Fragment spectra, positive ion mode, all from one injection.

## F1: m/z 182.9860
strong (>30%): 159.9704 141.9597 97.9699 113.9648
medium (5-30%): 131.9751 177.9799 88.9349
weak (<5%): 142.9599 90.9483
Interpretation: Reads as inorganic or metal-containing ion. It comes off at 3.1 min.

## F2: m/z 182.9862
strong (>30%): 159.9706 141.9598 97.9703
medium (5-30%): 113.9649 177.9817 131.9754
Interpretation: Reads as inorganic or metal-containing ion. It comes off at 3.1 min.

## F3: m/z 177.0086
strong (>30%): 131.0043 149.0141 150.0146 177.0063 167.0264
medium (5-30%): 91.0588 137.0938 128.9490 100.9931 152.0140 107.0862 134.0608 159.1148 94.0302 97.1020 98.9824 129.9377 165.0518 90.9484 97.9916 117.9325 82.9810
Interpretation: Mass differences fit CO to 149.0141, CH2O2 to 131.0043. It comes off at 3.1 min.

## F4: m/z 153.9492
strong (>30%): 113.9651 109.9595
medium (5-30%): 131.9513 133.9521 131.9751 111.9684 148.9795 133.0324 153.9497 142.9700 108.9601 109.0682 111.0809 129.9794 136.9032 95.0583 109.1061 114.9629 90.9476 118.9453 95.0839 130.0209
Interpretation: Reads as inorganic or metal-containing ion. It comes off at 3.1 min.

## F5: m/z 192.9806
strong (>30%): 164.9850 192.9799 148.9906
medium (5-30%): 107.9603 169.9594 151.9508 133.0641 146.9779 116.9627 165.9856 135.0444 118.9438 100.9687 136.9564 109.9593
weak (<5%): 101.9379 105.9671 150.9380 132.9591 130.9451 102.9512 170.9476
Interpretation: Reads as inorganic or metal-containing ion. It comes off at 3.1 min.

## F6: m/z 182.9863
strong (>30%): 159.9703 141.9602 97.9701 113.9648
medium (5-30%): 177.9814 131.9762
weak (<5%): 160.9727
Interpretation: Reads as inorganic or metal-containing ion. It comes off at 3.2 min.

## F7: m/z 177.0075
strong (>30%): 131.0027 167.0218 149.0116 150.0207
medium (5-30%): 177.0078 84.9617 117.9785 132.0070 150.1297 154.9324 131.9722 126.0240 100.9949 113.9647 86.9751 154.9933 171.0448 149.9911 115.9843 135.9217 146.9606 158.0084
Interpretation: Mass differences fit CH2O2 to 131.0027. It comes off at 3.2 min.

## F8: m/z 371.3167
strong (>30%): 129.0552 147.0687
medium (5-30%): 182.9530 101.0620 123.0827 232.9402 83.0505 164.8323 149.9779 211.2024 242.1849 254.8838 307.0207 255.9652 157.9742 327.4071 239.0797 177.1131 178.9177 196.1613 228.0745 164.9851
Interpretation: Ion formula probably C22H43O4+. Some main peaks are unassigned, so the spectrum may be mixed. It comes off at 3.2 min.

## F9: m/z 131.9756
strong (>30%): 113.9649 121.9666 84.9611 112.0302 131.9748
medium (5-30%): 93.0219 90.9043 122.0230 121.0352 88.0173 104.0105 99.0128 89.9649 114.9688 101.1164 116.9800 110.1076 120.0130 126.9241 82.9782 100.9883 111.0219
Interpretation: Mass differences fit H2O to 113.9649. It comes off at 3.2 min.

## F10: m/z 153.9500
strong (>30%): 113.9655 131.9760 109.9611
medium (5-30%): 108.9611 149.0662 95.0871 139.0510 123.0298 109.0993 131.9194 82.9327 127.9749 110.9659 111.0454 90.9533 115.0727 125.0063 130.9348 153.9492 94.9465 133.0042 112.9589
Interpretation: Mass differences fit CO2 to 109.9611. It comes off at 3.2 min.

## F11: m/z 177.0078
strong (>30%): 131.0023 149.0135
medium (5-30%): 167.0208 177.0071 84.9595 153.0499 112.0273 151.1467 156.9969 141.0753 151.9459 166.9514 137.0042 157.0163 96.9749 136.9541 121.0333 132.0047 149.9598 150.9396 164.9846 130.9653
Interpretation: Mass differences fit CO to 149.0135, CH2O2 to 131.0023. It comes off at 3.2 min.

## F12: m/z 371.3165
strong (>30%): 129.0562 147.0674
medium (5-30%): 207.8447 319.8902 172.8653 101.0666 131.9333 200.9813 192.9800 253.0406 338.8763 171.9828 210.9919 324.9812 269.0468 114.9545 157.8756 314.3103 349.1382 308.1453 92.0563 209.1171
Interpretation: Ion formula probably C22H43O4+. Some main peaks are unassigned, so the spectrum may be mixed. It comes off at 3.2 min.

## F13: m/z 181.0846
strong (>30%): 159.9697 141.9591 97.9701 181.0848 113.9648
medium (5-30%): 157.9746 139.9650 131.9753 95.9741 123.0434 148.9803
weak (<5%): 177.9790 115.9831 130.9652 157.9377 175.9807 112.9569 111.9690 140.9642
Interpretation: Reads as inorganic or metal-containing ion. It comes off at 3.2 min.

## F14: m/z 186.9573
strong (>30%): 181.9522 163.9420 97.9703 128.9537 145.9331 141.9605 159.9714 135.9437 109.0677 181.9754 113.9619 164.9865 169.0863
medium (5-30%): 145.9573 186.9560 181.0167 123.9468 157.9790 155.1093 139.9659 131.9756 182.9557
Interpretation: Reads as inorganic or metal-containing ion. It comes off at 3.2 min.

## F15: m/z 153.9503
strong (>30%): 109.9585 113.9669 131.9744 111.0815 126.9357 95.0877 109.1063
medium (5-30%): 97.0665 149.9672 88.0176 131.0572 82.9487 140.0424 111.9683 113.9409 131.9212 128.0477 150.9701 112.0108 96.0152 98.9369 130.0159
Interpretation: Unassigned. It comes off at 3.2 min.

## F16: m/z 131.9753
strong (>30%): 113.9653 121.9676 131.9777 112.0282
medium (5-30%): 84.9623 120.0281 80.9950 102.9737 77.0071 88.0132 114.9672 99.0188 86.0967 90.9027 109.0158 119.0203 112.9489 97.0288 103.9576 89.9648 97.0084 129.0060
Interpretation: Mass differences fit H2O to 113.9653. It comes off at 3.2 min.

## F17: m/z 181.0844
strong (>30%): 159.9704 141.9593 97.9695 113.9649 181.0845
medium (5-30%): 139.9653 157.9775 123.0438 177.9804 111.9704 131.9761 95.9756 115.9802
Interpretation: Reads as inorganic or metal-containing ion. It comes off at 3.2 min.

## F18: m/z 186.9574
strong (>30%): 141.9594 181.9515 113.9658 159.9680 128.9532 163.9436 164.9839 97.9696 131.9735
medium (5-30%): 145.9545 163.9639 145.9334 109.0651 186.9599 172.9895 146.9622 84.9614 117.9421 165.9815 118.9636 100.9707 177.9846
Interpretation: Reads as inorganic or metal-containing ion. It comes off at 3.2 min.

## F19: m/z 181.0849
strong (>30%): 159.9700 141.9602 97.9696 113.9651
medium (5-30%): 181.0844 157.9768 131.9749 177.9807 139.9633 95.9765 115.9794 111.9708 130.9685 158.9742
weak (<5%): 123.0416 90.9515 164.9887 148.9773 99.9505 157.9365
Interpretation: Reads as inorganic or metal-containing ion. It comes off at 3.3 min.

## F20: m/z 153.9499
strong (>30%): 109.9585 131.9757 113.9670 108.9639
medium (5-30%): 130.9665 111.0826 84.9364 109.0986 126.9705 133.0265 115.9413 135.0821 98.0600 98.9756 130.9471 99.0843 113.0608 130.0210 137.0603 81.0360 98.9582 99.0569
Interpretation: Not annotated. It comes off at 3.3 min.

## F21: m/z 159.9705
strong (>30%): 159.9716 [C4H2NO4S+ (precursor)] 113.9650 [C3NO2S+] 141.9612 [C4NO3S+] 97.9699 [C3NOS+]
medium (5-30%): 128.9534 131.9738 153.9567 115.9803 [C3H2NO2S+] 123.0792 146.9609 116.9757 141.0913 101.0610 90.9499 148.9920 95.0864 117.9605 [C2NO3S+] 136.9534 100.0776 138.0547 151.0542 125.0030
Interpretation: Ion formula probably C4H2NO4S+. It comes off at 3.3 min.

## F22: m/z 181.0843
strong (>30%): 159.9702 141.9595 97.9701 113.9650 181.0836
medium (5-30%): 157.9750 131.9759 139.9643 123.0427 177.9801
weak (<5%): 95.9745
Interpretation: Reads as inorganic or metal-containing ion. It comes off at 3.3 min.

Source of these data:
Instrument: maXis 4G
Run type: blank
Dataset: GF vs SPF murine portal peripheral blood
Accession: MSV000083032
